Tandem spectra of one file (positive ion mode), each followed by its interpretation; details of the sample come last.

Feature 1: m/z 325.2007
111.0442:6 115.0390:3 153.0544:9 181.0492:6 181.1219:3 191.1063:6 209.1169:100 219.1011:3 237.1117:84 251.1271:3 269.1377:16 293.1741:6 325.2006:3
Likely formula C18H28O5 ([M+H]+, ion C18H29O5+). Elutes at 604 s.

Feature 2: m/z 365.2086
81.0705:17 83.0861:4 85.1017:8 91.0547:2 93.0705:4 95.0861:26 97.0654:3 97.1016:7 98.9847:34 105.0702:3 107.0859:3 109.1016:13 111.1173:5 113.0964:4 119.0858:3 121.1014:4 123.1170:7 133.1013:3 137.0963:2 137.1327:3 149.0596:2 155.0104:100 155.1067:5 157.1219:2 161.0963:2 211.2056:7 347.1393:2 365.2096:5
Ranked ion formulas (unconfirmed): C17H34O6P+ (100% of fragment height); C22H30NaO3+ (100% of fragment height). Fragments with one fitting formula: 155.1067 C9H15O2+, 123.1170 C9H15+, 109.1016 C8H13+, 97.1016 C7H13+, 95.0861 C7H11+, 85.1017 C6H13+, 81.0705 C6H9+. Elutes at 606 s.

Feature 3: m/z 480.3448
81.0705:3 86.0971:10[C5H12N+] 93.0704:2 95.0860:3 104.1075:100[C5H14NO+] 125.0000:7[C2H6O4P+] 184.0734:13[C5H15NO4P+] 480.3460:17[precursor]
Likely the lipid LPC O-16:1 (C24H50NO6P, [M+H]+). Estimated probability 0.78. Elutes at 600 s.

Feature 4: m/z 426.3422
75.0447:44[C3H7O2+] 79.0549:11[C6H7+] 81.0704:28[C6H9+] 83.0862:11[C6H11+] 85.1018:33[C6H13+] 89.0603:100[C4H9O2+] 93.0703:18[C7H9+] 95.0499:12[C6H7O+] 95.0860:22[C7H11+] 98.9846:27 105.0704:10[C8H9+] 107.0859:13[C8H11+] 109.0652:10[C7H9O+] 109.1016:13[C8H13+] 119.0859:16[C9H11+] 121.0653:9[C8H9O+] 121.1014:14 133.0861:53 133.1011:19 145.1016:14[C11H13+] 155.0109:11 177.1126:20[C8H17O4+] 215.2007:10[C13H27O2+] 283.1738:18 285.2802:19[C18H37O2+ (loss of C3H11NO5)] 383.2558:23 408.2621:10 409.3162:19[C21H45O7+ (loss of NH3)]
Likely formula C21H44O7 ([M+NH4]+, ion C21H48NO7+). Class: Organooxygen compounds. This scan alone may not settle the call. Estimated probability 0.88. Elutes at 602 s.
Possible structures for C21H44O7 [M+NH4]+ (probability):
CCCCCCCCCOCCOCCOCCOCCOCCOCCO, p=0.18
something else, p=0.82

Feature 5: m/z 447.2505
79.0549:10[C6H7+] 81.0705:37[C6H9+] 83.0863:18[C6H11+] 85.0290:17[C4H5O2+] 85.1018:7[C6H13+] 91.0395:10[C3H7O3+] 93.0704:16[C7H9+] 95.0860:42[C7H11+] 97.0289:16[C5H5O2+] 97.1017:15[C7H13+] 98.9847:54[H4O4P+] 107.0859:16[C8H11+] 109.1016:21[C8H13+] 111.1172:8[C8H15+] 119.0856:7[C9H11+] 121.1014:21 123.1170:12[C9H15+] 127.0315:10 133.1013:8 135.1170:17[C10H15+] 137.0000:80[C3H6O4P+] 155.0105:100[C3H8O5P+] 193.0264:13[C6H10O5P+] 211.0368:18[C6H12O6P+] 211.2058:9[C14H27O+] 285.2424:43[C17H33O3+ (loss of C5H7O4P)] 311.2580:72[C19H35O3+ (loss of C3H5O4P)] 447.2512:60[precursor]
Ion formula probably C22H40O7P+. Estimated probability 0.51. Elutes at 603 s.

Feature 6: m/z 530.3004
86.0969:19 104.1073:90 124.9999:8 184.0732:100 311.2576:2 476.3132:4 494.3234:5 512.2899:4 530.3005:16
Fragments with one fitting formula: 104.1073 C5H14NO+, 86.0969 C5H12N+. Elutes at 598 s.

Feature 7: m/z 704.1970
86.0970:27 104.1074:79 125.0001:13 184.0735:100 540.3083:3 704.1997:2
Fragments with one fitting formula: 104.1074 C5H14NO+, 86.0970 C5H12N+. Elutes at 600 s.

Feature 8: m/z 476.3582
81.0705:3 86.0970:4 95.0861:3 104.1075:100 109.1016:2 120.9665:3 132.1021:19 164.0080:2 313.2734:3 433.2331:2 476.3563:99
Ranked ion formulas (unconfirmed): C25H50NO7+ (78% of fragment height). Fragments with one fitting formula: 132.1021 C6H14NO2+, 104.1075 C5H14NO+. Elutes at 605 s.

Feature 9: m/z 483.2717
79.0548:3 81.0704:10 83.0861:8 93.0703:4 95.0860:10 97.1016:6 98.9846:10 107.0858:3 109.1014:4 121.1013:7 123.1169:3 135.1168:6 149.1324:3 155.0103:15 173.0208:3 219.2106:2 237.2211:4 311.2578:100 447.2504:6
Composition C22H44O9P+; not identified further. Elutes at 602 s.

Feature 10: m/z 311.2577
79.0548:7[C6H7+] 81.0705:22[C6H9+] 83.0862:17[C6H11+] 93.0705:11[C7H9+] 95.0861:22[C7H11+] 97.0654:4[C6H9O+] 97.1018:11[C7H13+] 105.0704:4[C8H9+] 107.0860:10[C8H11+] 109.1015:9[C8H13+] 119.0861:5[C9H11+ (loss of C10H24O3)] 121.1015:15 123.1171:5[C9H15+ (loss of C10H20O3)] 131.0858:3[C10H11+ (loss of C9H24O3)] 133.1012:4 135.1168:10[C10H15+ (loss of C9H20O3)] 137.1322:3[C10H17+ (loss of C9H18O3)] 143.0853:3[C11H11+ (loss of C8H24O3)] 145.1012:4[C11H13+ (loss of C8H22O3)] 149.1327:4[C11H17+ (loss of C8H18O3)] 159.1169:4[C12H15+ (loss of C7H20O3)] 173.1321:3 209.1164:6 237.1086:6 251.1435:5 265.1588:5 293.1657:4 311.2581:100[precursor]
Composition C19H35O3+; not identified further. Estimated probability 1.00. Elutes at 605 s.

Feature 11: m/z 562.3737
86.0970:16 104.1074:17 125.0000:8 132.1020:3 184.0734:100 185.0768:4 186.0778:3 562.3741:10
Fragments with one fitting formula: 104.1074 C5H14NO+, 86.0970 C5H12N+. Elutes at 606 s.

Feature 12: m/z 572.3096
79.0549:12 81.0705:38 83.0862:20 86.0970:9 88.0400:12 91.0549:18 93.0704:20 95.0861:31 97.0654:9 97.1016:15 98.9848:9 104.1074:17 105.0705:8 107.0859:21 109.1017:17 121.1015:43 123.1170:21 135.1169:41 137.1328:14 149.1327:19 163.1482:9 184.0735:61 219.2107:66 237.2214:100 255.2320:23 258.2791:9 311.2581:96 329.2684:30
Ranked ion formulas (unconfirmed): C32H43N3NaO5+ (100% of fragment height). Fragments with one fitting formula: 163.1482 C12H19+, 149.1327 C11H17+, 137.1328 C10H17+, 135.1169 C10H15+, 123.1170 C9H15+, 109.1017 C8H13+, 107.0859 C8H11+, 105.0705 C8H9+, 104.1074 C5H14NO+, 97.1016 C7H13+, 97.0654 C6H9O+, 95.0861 C7H11+, 93.0704 C7H9+, 91.0549 C7H7+, 88.0400 C3H6NO2+, 86.0970 C5H12N+, 83.0862 C6H11+, 81.0705 C6H9+, 79.0549 C6H7+. Elutes at 597 s.

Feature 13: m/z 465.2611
79.0548:4[C6H7+] 81.0705:18[C6H9+] 83.0861:12[C6H11+] 85.1017:3 93.0704:6[C7H9+] 95.0860:18[C7H11+] 97.0652:3 97.1016:10[C7H13+] 98.9846:19[H4O4P+] 107.0858:5[C8H11+] 109.1015:9[C8H13+] 111.0807:3 111.1171:3 121.1014:13 123.1170:6[C9H15+] 135.1169:10[C10H15+] 136.9998:5[C3H6O4P+] 137.1325:4 149.1325:4[C11H17+] 155.0103:49[C3H8O5P+] 211.0368:2 211.2055:4 219.2107:4[C16H27+] 237.2211:7[C16H29O+] 285.2423:14[C17H33O3+ (loss of C5H9O5P)] 311.2578:100 447.2505:12[C22H40O7P+ (loss of H2O)]
Ion formula probably C22H42O8P+. Estimated probability 0.81. Elutes at 603 s.

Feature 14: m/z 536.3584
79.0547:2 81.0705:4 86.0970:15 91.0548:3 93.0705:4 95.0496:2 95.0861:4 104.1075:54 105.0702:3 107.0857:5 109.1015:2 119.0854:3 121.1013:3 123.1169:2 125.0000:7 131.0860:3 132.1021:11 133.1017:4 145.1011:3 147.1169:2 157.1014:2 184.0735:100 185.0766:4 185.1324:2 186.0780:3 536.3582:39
Fragments with one fitting formula: 132.1021 C6H14NO2+, 107.0857 C8H11+, 104.1075 C5H14NO+, 86.0970 C5H12N+. Elutes at 594 s.

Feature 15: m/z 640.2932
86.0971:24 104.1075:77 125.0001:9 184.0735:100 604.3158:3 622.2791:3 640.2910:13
Ranked ion formulas (unconfirmed): C24H51NO16P+ (90% of fragment height); C29H47NNaO13+ (92% of fragment height). The first would be C24H50NO16P as [M+H]+. If C24H51NO16P+: assigned ions: 184.0735 C5H15NO4P+, 125.0001 C2H6O4P+, 104.1075 C5H14NO+, 86.0971 C5H12N+. Elutes at 610 s.

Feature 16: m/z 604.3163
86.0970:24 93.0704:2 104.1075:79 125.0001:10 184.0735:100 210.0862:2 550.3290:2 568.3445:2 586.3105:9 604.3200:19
Fragments with one fitting formula: 104.1075 C5H14NO+, 86.0970 C5H12N+. Elutes at 604 s.

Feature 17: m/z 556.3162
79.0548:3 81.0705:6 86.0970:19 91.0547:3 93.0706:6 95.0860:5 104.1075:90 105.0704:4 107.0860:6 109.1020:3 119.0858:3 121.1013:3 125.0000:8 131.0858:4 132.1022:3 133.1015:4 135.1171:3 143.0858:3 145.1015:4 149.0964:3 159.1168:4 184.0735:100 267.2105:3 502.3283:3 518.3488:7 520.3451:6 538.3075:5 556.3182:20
Ranked ion formulas (unconfirmed): C25H52NO8P2+ (92% of fragment height). The first would be C25H51NO8P2 as [M+H]+. If C25H52NO8P2+: peaks explained: 538.3075 C25H50NO7P2+, 184.0735 C5H15NO4P+, 145.1015 C11H13+, 125.0000 C2H6O4P+, 107.0860 C8H11+, 104.1075 C5H14NO+, 95.0860 C7H11+, 93.0706 C7H9+, 86.0970 C5H12N+, 81.0705 C6H9+. Elutes at 610 s.

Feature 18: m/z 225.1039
81.0705:3 95.0861:3 105.0703:6[C8H9+ (loss of C5H9ClO)] 109.1016:78[C8H13+ (loss of C5H5ClO)] 119.0858:7[C9H11+ (loss of C4H7ClO)] 129.0104:8[C6H6ClO+ (loss of C7H12)] 129.0469:4 129.0701:2 131.0856:4[C10H11+ (loss of C3H7ClO)] 141.0466:6[C8H10Cl+ (loss of C5H8O)] 143.0259:100[C7H8ClO+ (loss of C6H10)] 143.0854:3 145.1012:7[C11H13+ (loss of C2H5ClO)] 147.0805:14[C10H11O+ (loss of C3H7Cl)] 147.1169:17[C11H15+ (loss of C2H3ClO)] 156.0934:10 157.0416:4 161.0963:2 161.1324:3 165.0467:13[C10H10Cl+ (loss of C3H8O)] 169.0415:33[C9H10ClO+ (loss of C4H8)] 171.1169:33[C13H15+ (loss of H3ClO)] 172.1245:5 174.1043:2 183.1170:4 189.1275:35[C13H17O+ (loss of HCl)] 207.0936:19[C13H16Cl+ (loss of H2O)] 225.1039:26[precursor]
Likely formula C13H17ClO ([M+H]+, ion C13H18ClO+). Estimated probability 0.79. Elutes at 605 s.

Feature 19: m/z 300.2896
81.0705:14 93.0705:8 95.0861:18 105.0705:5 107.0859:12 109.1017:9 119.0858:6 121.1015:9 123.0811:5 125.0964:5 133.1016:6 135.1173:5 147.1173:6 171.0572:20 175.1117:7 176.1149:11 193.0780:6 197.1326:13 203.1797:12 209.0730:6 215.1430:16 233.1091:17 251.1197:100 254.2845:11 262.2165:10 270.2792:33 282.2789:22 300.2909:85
Composition C18H38NO2+; not identified further. Elutes at 606 s.

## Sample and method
Source given for the study: environmental samples
Acquired on: Q Exactive
Preparation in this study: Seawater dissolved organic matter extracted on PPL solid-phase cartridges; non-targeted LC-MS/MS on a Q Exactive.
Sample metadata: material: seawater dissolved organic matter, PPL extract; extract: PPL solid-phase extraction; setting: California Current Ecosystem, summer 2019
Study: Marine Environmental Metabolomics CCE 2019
